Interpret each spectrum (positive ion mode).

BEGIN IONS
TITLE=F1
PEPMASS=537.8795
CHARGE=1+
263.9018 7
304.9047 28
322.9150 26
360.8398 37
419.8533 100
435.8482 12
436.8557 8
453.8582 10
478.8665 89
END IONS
Likely inorganic or metal-containing ion. (p = 0.80). tR 755 s.

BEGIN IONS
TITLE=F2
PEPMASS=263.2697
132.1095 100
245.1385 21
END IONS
Tentative composition C14H35N2O2+. This scan alone may not settle the call. Some main peaks are unassigned, so the spectrum may be mixed. tR 755 s.

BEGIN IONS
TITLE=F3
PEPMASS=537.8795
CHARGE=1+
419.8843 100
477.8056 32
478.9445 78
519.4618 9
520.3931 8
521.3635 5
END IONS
Likely inorganic or metal-containing ion. This scan alone may not settle the call. (p = 0.78). tR 756 s.

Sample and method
Instrument: LTQ Velos ETD
Study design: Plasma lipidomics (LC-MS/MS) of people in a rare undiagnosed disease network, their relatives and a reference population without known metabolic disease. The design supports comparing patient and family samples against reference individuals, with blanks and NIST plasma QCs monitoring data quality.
Method: LC-MS/MS lipidomics positive mode
Run type: pooled QC
Data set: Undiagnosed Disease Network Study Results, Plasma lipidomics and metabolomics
